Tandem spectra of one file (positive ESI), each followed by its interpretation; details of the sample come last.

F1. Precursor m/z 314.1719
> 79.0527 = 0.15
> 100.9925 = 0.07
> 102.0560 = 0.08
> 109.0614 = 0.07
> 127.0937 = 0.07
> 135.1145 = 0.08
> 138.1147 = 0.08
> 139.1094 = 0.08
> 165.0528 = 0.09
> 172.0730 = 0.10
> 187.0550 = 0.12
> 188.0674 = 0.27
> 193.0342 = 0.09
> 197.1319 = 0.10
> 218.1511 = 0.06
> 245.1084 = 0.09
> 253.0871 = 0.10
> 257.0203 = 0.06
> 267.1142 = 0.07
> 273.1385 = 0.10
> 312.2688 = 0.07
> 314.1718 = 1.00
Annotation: The ion is C17H25NNaO3+. Another ion of the same compound would help confirm this. It comes off at 228 s.

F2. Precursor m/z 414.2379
> 114.0512 = 0.10
> 118.0833 = 0.18
> 129.0642 = 0.09 C5H9N2O2+
> 142.0499 = 0.08 C6H8NO3+
> 143.0732 = 0.16 C10H9N+•
> 144.0812 = 0.56
> 170.0982 = 0.09
> 183.9622 = 0.10
> 212.1430 = 1.00 C15H18N+
> 213.1247 = 0.08
> 213.1395 = 0.09
> 216.1104 = 0.09
> 239.0592 = 0.08
> 243.1667 = 0.12
> 266.0785 = 0.10
> 269.1515 = 0.08 C18H21O2+
> 278.0478 = 0.11
> 292.1238 = 0.09
> 297.1585 = 0.26 C18H21N2O2+
> 306.1440 = 0.13 C15H20N3O4+
> 345.1375 = 0.10
> 412.1750 = 0.09
Annotation: Ion formula probably C23H32N3O4+. Confidence 0.61. It comes off at 230 s.

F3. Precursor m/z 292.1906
> 82.9420 = 0.03
> 95.0860 = 0.03
> 96.9312 = 0.02
> 103.0538 = 0.05 C8H7+
> 120.0447 = 0.05 C7H6NO+
> 120.0802 = 1.00 C8H10N+
> 121.0498 = 0.03
> 121.0831 = 0.09
> 121.9936 = 0.02
> 127.1114 = 0.06 C8H15O+
> 128.1139 = 0.02
> 149.0591 = 0.08 C9H9O2+
> 166.0864 = 0.86
> 167.0910 = 0.07
> 170.0324 = 0.03
> 171.1040 = 0.03
> 219.1349 = 0.03
> 225.1903 = 0.02
> 245.1060 = 0.10
> 290.1356 = 0.02
> 290.1849 = 0.03
> 292.1926 = 0.05 precursor
Annotation: Ion C17H26NO3+, likely [M+H]+ of C17H25NO3; structure open. This scan alone may not settle the call. Confidence 0.90. It comes off at 229 s.
Ranked candidates for C17H25NO3 [M+H]+: Phe-C8:0, CCCCCCCC(=O)NC(Cc1ccccc1)C(=O)O: 0.19; CC(C)CCCCC(=O)NC(Cc1ccccc1)C(=O)O (in silico): 0.03; not listed: 0.78

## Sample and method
Species: Escherichia coli
Acquired on: maXis 4G
Study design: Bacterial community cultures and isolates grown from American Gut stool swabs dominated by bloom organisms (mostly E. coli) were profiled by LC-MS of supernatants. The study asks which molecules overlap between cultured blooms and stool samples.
Extract: solid-phase extraction, methanol eluate
Medium: tryptic soy broth
Material: culture supernatant
Title: AMG Bloom Attack
Tags: bacteria, cultures, bloom
